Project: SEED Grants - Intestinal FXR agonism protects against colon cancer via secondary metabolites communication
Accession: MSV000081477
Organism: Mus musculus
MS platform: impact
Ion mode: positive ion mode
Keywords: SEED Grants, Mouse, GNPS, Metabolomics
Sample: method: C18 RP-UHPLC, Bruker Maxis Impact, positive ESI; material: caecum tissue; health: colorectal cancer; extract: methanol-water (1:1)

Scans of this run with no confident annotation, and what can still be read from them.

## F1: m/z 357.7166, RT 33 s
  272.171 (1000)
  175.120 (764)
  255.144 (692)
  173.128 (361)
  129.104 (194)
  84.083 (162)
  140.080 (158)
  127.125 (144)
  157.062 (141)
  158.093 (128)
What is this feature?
Unassigned.

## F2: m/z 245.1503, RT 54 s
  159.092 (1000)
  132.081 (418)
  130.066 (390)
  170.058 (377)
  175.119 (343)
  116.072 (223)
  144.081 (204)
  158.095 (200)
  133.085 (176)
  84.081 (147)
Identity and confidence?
By mass alone: 84.081 C5H10N+.

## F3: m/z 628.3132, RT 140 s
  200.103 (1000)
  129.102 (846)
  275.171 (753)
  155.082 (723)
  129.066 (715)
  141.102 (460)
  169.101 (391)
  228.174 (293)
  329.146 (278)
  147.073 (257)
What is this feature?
By mass alone: 141.102 C7H13N2O+, 129.102 C6H13N2O+, 129.066 C5H9N2O2+.

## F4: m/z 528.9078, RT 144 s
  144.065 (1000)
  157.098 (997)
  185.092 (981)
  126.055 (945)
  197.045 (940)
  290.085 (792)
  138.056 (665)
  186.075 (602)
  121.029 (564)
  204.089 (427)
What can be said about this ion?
By mass alone: 157.098 C7H13N2O2+, 138.056 C7H8NO2+, 126.055 C6H8NO2+.

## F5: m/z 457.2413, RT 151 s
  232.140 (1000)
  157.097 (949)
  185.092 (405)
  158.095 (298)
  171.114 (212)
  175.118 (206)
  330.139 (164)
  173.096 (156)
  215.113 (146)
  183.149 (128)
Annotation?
By mass alone: 171.114 C8H15N2O2+, 157.097 C7H13N2O2+.

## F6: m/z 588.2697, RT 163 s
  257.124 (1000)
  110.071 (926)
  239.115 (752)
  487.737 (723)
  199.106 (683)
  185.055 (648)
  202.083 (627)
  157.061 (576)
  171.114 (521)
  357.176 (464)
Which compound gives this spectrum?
By mass alone: 157.061 C6H9N2O3+, 110.071 C5H8N3+. Commonly read as 110.071 (histidine immonium), though other structures fit.

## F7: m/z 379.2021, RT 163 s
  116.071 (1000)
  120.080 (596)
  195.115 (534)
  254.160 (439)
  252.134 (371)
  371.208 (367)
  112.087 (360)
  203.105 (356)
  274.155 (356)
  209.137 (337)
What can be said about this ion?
By mass alone: 120.080 C8H10N+, 116.071 C5H10NO2+, 112.087 C5H10N3+. Commonly read as 120.080 (phenylalanine immonium), though other structures fit.

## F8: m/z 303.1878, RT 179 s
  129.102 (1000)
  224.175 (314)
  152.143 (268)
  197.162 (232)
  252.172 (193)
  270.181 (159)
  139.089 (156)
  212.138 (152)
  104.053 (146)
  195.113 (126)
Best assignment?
By mass alone: 152.143 C10H18N+.
